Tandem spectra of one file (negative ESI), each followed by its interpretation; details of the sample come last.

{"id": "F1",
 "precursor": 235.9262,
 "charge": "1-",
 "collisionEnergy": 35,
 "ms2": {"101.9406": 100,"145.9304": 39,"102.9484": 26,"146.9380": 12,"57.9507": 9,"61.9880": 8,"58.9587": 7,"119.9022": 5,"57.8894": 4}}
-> Reads as inorganic or metal-containing ion. Estimated probability 0.80. RT 411 s.

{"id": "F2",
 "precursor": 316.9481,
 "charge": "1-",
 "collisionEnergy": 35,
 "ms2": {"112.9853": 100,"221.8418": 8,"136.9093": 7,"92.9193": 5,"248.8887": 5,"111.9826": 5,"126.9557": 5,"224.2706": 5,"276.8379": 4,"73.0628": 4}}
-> Reads as inorganic or metal-containing ion. Estimated probability 0.80. RT 413 s.

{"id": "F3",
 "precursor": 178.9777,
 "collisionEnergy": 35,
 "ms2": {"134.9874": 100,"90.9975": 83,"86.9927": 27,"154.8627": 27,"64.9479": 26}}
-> Reads as inorganic or metal-containing ion. A better scan would help confirm this. Estimated probability 0.78. RT 412 s.

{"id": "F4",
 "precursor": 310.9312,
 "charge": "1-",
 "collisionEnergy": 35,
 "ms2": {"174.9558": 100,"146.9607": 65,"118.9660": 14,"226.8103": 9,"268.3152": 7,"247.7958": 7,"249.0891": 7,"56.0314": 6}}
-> Reads as inorganic or metal-containing ion. Estimated probability 0.80. RT 407 s.

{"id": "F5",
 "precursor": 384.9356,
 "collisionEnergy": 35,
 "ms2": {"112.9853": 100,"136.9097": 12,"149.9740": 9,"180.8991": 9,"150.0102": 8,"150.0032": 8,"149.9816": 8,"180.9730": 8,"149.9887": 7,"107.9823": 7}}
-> Reads as inorganic or metal-containing ion. Estimated probability 0.80. RT 409 s.

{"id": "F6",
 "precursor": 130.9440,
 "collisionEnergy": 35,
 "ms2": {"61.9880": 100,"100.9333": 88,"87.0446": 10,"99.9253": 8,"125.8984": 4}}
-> Reads as inorganic or metal-containing ion. Estimated probability 0.80. The spectrum may be mixed. RT 408 s.

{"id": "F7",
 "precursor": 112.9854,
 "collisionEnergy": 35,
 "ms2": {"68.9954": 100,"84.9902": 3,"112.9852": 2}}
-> Likely Trifluoroacetic acid, O=C(O)C(F)(F)F (C2HF3O2, [M-H]-). Likely class: Carboxylic acids and derivatives. Estimated probability 0.81. RT 411 s.
Assigned peaks: 68.9954 CF3- (CO2 lost); 112.9852 C2F3O2- (precursor)
Possible structures for C2HF3O2 [M-H]- (probability): Trifluoroacetic acid, O=C(O)C(F)(F)F, p=0.81; something else, p=0.19

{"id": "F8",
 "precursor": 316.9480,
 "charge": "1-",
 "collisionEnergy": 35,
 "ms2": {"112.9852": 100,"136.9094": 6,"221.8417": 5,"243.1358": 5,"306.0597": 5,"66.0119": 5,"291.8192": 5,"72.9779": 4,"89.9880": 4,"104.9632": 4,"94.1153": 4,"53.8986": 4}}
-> Reads as inorganic or metal-containing ion. Estimated probability 0.80. RT 408 s.

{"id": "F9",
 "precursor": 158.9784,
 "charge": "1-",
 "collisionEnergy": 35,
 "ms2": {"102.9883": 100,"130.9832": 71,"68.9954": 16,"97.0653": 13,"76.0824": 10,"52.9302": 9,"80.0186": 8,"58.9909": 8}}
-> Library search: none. No confident formula. Precursor loses CO to 130.9832. RT 408 s.

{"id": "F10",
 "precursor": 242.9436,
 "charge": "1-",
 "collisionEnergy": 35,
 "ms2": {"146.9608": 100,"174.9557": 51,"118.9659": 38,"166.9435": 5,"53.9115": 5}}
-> Reads as inorganic or metal-containing ion. A better scan would help confirm this. Estimated probability 0.78. RT 410 s.

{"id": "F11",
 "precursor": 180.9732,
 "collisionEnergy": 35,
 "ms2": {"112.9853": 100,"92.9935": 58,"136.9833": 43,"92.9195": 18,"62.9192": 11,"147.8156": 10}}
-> Likely Trifluoroacetic acid, O=C(O)C(F)(F)F (C2HF3O2, [M-H+HCOONa]-). Another ion of the same compound would help confirm this. Estimated probability 0.73. RT 411 s.
Assigned peaks: 112.9853 C2F3O2- (CHNaO2 lost); 136.9833 C2HF3NaO2- (CO2 lost)

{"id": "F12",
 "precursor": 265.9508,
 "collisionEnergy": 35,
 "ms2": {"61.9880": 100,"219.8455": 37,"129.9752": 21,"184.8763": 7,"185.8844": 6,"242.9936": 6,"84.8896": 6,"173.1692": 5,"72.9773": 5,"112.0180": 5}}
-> Reads as salt cluster ion (C3H3NO9Na3-). Estimated probability 0.97. RT 408 s.

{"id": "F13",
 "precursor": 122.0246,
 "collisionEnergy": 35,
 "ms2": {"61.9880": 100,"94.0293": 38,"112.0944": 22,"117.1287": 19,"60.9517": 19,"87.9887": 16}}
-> Tentative composition C6H4NO2-. A better scan would help confirm this. Some main peaks are unassigned, so the spectrum may be mixed. RT 413 s.

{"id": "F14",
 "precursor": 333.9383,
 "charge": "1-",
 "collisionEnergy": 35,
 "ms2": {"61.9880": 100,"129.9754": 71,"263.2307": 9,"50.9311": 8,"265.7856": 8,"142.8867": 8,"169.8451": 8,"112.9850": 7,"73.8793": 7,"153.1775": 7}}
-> Reads as salt cluster ion (C4H4NO11Na4-). Estimated probability 0.94. RT 410 s.

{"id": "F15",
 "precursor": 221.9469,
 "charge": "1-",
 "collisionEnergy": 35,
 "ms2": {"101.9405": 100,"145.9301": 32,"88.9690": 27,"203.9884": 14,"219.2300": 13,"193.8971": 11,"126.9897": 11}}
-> Reads as inorganic or metal-containing ion. Estimated probability 0.80. RT 413 s.

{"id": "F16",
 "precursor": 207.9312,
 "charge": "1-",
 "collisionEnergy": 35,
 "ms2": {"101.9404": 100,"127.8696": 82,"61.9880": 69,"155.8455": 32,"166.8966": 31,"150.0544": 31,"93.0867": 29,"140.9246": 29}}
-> Reads as inorganic or metal-containing ion. Estimated probability 0.65. RT 410 s.

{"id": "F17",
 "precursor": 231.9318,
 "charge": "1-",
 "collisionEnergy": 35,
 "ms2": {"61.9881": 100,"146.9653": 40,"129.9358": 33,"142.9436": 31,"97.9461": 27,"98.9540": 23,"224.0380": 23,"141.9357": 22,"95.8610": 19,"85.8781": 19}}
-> Reads as inorganic or metal-containing ion. Estimated probability 0.80. RT 411 s.

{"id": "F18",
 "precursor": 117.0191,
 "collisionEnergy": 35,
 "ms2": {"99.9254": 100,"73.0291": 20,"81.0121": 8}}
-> Composition C4H5O4-; not identified further. A better scan would help confirm this. The spectrum may be mixed. RT 407 s.

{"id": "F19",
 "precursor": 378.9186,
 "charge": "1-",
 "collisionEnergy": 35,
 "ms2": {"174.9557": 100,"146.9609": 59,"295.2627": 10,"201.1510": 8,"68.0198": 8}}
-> Reads as inorganic or metal-containing ion. Estimated probability 0.65. RT 412 s.

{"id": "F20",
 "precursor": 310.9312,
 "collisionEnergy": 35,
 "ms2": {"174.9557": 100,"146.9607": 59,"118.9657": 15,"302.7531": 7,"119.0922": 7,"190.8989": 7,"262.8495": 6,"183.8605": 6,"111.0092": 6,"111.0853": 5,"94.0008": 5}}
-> Reads as inorganic or metal-containing ion. Estimated probability 0.80. RT 412 s.

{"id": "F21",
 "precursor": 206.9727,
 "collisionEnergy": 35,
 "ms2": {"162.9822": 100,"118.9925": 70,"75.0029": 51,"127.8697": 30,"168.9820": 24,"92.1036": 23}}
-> Reads as inorganic or metal-containing ion. A better scan would help confirm this. Estimated probability 0.78. RT 406 s.

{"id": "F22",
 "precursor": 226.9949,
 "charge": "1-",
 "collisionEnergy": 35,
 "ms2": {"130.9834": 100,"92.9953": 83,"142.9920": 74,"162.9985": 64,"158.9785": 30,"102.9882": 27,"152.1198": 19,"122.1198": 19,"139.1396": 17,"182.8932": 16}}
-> Composition C5H2F7O2-; not identified further. Some main peaks are unassigned, so the spectrum may be mixed. The spectrum may be mixed. RT 409 s.

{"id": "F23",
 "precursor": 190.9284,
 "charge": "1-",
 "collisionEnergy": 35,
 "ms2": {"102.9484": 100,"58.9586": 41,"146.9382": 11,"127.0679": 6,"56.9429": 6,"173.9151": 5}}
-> Reads as inorganic or metal-containing ion. Estimated probability 0.80. RT 411 s.

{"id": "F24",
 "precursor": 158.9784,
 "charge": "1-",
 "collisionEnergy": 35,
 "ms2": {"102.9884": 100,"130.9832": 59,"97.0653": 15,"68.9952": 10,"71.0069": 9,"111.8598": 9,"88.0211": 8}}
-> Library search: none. No confident formula. Precursor loses CO to 130.9832. RT 413 s.

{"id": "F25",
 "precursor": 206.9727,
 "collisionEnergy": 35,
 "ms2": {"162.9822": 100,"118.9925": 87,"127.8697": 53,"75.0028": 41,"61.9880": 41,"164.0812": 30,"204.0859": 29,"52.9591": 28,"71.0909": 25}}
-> Reads as inorganic or metal-containing ion. A better scan would help confirm this. Estimated probability 0.78. RT 412 s.

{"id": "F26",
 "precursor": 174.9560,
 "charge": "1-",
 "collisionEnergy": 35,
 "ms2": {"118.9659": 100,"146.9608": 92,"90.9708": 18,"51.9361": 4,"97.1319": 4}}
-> Reads as calcium adduct ion (CaC3H3O6-). Estimated probability 0.89. RT 411 s.

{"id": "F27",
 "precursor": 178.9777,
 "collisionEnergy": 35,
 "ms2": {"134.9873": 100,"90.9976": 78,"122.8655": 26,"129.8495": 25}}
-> Reads as inorganic or metal-containing ion. Estimated probability 0.80. RT 406 s.

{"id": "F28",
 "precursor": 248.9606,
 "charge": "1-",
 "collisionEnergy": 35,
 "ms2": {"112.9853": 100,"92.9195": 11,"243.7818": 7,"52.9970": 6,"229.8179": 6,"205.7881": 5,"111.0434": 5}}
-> Reads as inorganic or metal-containing ion. Estimated probability 0.65. RT 413 s.

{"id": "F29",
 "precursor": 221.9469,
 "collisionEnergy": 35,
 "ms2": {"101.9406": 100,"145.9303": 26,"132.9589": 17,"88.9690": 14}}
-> Reads as inorganic or metal-containing ion. Estimated probability 0.80. RT 408 s.

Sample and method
Source: Vibrio cholerae
Instrument: Thermo Fusion Orbitrap
Study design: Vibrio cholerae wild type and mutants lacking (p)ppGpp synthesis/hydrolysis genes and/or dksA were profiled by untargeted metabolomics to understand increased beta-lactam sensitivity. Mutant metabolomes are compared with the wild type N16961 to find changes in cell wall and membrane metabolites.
Material: bacterial cells
Strain: N16961 background
Method: rp neg
Run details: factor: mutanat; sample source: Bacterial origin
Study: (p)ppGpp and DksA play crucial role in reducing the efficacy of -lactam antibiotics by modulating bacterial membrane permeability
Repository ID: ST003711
